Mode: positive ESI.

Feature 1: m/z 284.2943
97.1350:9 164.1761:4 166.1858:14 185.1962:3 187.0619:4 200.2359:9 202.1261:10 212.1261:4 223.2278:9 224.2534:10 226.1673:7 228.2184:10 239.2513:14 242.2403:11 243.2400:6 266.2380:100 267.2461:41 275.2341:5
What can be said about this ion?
Best ion formula, uncertain: C18H38NO+. Some main peaks are unassigned, so the spectrum may be mixed. Retention time: 33.7 min.

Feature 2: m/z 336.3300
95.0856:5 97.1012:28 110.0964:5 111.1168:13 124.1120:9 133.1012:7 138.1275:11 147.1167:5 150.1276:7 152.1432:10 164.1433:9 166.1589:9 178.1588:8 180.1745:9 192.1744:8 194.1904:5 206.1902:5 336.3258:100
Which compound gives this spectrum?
Fragments with one fitting formula: 133.1012 C10H13+, 124.1120 C8H14N+, 111.1168 C8H15+, 110.0964 C7H12N+, 97.1012 C7H13+, 95.0856 C7H11+. Retention time: 30.7 min.

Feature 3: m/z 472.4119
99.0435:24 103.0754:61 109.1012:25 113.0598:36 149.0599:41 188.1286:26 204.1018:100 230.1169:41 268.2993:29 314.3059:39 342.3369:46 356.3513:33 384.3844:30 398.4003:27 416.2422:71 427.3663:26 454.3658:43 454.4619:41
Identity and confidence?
Fragments with one fitting formula: 109.1012 C8H13+. Retention time: 36.1 min.

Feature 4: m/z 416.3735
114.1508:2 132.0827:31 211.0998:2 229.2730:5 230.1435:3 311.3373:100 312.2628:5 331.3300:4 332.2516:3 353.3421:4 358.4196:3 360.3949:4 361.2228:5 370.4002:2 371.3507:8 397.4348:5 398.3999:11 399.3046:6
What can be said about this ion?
Composition C24H50NO4+; not identified further. A better scan would help confirm this. Retention time: 33.6 min.

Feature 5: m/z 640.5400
97.1013:5[C7H13+] 99.0438:3 111.0440:3 111.1170:5[C8H15+] 117.0909:6[C6H13O2+] 131.0703:3 133.0858:78 155.0704:3 177.1119:25 221.1376:3 227.2005:100[C14H27O2+] 228.2039:31 255.2317:95[C16H31O2+] 256.2352:35 309.2786:4 341.3404:4 371.2274:7[C16H35O9+] 623.5093:4
Which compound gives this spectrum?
Tentatively CCCCCCCCCCCCCCCCCCOCCOCCOCCOCCOCCOCCOCCOCCO or a related isomer (C34H70O9, [M+NH4]+). (p = 0.67). Retention time: 35.4 min.
Chance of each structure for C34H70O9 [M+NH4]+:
CCCCCCCCCCCCCCCCCCOCCOCCOCCOCCOCCOCCOCCOCCO (67%)
something else (33%)

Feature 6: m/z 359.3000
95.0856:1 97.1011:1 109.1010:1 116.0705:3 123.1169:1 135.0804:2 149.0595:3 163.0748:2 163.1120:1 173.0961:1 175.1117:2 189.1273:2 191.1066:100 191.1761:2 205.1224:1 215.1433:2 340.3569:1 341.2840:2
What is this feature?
Ranked ion formulas (unconfirmed): C18H39N4O3+, score 0.38. Retention time: 31.4 min.

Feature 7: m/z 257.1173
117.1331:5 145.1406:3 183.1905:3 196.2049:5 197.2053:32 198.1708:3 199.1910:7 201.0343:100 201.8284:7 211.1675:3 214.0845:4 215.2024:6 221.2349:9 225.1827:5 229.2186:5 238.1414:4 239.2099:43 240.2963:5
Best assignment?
Best ion formula, uncertain: C16H17O3+. A better scan would help confirm this. Some main peaks are unassigned, so the spectrum may be mixed. Retention time: 35.3 min.

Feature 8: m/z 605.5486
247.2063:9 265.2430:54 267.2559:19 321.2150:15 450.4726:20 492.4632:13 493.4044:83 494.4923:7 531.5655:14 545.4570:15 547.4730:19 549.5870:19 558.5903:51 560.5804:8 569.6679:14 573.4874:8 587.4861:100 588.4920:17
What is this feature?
Composition C39H73O4+; not identified further. A better scan would help confirm this. Some main peaks are unassigned, so the spectrum may be mixed. Retention time: 33.2 min.

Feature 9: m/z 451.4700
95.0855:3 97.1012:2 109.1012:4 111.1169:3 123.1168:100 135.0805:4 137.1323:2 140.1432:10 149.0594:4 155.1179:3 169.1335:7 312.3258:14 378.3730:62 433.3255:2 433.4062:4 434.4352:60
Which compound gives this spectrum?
Fragments with one fitting formula: 140.1432 C9H18N+, 123.1168 C9H15+. Retention time: 34.3 min.

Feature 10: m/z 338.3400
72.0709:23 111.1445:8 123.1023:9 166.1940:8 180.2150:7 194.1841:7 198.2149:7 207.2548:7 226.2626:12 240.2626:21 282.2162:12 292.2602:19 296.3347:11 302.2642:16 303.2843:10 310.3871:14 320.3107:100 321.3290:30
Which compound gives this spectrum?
Best ion formula, uncertain: C22H44NO+. A better scan would help confirm this. Some main peaks are unassigned, so the spectrum may be mixed. Retention time: 32.0 min.

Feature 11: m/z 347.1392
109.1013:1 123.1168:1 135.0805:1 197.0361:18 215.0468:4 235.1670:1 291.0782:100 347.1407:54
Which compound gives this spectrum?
Mass differences fit C4H8 to 291.0782. Ranked ion formulas (unconfirmed): C19H24O4P+, score 0.63. If right, neutral C19H23O4P, [M+H]+. Assuming C19H24O4P+: fragment formulas: 291.0782 C15H16O4P+, 215.0468 C9H12O4P+, 197.0361 C9H10O3P+. Retention time: 33.2 min.

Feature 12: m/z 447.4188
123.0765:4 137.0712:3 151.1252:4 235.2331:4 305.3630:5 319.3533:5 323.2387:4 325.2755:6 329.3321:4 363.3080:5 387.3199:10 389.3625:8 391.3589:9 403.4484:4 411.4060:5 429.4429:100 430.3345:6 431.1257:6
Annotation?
Best ion formula, uncertain: C30H55O2+. A better scan would help confirm this. Some main peaks are unassigned, so the spectrum may be mixed. Retention time: 32.9 min.

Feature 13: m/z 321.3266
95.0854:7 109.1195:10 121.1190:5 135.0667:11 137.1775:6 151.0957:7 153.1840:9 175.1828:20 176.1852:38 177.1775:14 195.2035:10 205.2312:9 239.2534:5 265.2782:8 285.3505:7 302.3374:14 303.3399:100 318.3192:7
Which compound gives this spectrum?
Best ion formula, uncertain: C21H41N2+. Some main peaks are unassigned, so the spectrum may be mixed. Retention time: 30.7 min.

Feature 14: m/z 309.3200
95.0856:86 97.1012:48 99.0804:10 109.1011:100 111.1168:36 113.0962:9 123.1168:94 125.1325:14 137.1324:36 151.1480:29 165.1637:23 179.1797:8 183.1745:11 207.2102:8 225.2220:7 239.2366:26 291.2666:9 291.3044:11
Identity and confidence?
Fragments with one fitting formula: 109.1011 C8H13+, 97.1012 C7H13+, 95.0856 C7H11+. Retention time: 32.6 min.

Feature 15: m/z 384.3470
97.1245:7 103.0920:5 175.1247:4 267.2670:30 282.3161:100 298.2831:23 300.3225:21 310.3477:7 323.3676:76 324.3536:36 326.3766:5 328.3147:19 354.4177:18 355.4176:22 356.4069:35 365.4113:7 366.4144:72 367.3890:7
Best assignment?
Composition C23H46NO3+; not identified further. Some main peaks are unassigned, so the spectrum may be mixed. Retention time: 36.3 min.

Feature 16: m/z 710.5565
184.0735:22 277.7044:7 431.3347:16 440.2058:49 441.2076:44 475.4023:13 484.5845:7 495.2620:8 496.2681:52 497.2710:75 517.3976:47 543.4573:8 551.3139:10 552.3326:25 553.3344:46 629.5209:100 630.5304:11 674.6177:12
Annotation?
Best ion formula, uncertain: C41H76NO8+. Retention time: 36.5 min.

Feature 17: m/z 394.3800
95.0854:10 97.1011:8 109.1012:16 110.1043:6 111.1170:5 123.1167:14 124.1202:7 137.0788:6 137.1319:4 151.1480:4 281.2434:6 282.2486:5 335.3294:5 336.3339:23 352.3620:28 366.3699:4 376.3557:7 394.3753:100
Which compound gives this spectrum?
Fragments with one fitting formula: 151.1480 C11H19+, 137.1319 C10H17+, 123.1167 C9H15+, 111.1170 C8H15+, 109.1012 C8H13+, 97.1011 C7H13+, 95.0854 C7H11+. Retention time: 33.6 min.

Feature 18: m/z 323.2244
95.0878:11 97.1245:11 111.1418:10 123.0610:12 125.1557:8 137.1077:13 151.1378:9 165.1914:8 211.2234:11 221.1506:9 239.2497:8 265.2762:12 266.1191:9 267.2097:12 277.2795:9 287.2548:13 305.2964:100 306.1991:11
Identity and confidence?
Mass differences fit NH3 to 306.1991. Fragments with one fitting formula: 137.1077 C8H13N2+. Retention time: 33.2 min.

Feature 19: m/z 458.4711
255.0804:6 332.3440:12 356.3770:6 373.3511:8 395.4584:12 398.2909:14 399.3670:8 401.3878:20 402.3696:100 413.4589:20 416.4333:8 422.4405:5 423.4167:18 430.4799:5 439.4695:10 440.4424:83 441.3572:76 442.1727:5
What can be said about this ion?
Composition C32H60N+; not identified further. A better scan would help confirm this. Retention time: 32.8 min.

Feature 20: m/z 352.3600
95.0855:11[C7H11+] 97.1012:47[C7H13+] 109.1011:9[C8H13+] 111.1168:27[C8H15+] 114.0913:7[C6H12NO+] 123.1167:10[C9H15+] 125.1323:9[C9H17+] 128.1068:7[C7H14NO+] 142.1223:9[C8H16NO+] 156.1383:8[C9H18NO+] 170.1540:9[C10H20NO+] 184.1692:9[C11H22NO+] 198.1848:9[C12H24NO+] 212.2005:6[C13H26NO+] 310.3464:47[C21H44N+ (loss of C2H2O)] 323.3538:7 334.3099:7 352.3597:100[C23H46NO+ (precursor)]
What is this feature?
Tentatively amylamine-C18:1, CCCCCCCCC=CCCCCCCCC(=O)NCCCCC or a related isomer (C23H45NO, [M+H]+). (p = 0.53). Retention time: 33.5 min.

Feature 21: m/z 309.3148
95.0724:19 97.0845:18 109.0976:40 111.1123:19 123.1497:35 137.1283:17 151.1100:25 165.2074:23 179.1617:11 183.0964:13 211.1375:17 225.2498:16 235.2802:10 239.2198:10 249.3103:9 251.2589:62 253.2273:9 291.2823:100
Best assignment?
Composition C21H41O+; not identified further. A better scan would help confirm this. Some main peaks are unassigned, so the spectrum may be mixed. Retention time: 30.8 min.

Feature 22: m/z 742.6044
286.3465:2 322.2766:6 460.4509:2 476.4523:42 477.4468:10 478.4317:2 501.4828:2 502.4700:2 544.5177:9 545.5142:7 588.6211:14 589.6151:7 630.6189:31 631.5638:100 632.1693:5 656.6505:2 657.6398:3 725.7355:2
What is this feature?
Ranked ion formulas (unconfirmed): C43H85NO6P+, score 0.14. Retention time: 31.6 min.

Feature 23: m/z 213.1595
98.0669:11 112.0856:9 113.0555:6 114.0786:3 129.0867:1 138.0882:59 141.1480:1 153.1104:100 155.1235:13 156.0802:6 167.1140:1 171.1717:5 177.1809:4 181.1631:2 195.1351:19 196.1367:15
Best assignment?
Best ion formula, uncertain: C11H21N2O2+. Some main peaks are unassigned, so the spectrum may be mixed. Retention time: 35.8 min.

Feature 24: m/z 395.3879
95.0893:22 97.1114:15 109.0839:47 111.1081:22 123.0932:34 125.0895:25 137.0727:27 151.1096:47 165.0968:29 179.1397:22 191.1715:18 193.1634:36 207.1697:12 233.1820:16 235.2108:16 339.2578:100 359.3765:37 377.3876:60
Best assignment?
Composition C26H51O2+; not identified further. A better scan would help confirm this. Some main peaks are unassigned, so the spectrum may be mixed. Retention time: 31.9 min.

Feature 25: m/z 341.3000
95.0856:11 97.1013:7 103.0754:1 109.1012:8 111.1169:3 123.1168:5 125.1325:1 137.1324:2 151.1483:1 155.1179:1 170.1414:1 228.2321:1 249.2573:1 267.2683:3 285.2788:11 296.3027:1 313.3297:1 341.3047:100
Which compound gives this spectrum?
Fragments with one fitting formula: 151.1483 C11H19+, 137.1324 C10H17+, 125.1325 C9H17+, 123.1168 C9H15+, 111.1169 C8H15+, 109.1012 C8H13+, 97.1013 C7H13+, 95.0856 C7H11+. Retention time: 32.2 min.

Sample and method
Organism: Homo sapiens
Acquired on: LTQ Orbitrap Velos
Preparation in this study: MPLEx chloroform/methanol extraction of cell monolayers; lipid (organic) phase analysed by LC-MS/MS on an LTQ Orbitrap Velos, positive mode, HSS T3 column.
Sample metadata: time: 36 h; material: primary human airway epithelial cells; treatment: mock infection; method: lipidomics LC-MS/MS positive mode, HSS T3 column, LTQ Orbitrap Velos
Dataset: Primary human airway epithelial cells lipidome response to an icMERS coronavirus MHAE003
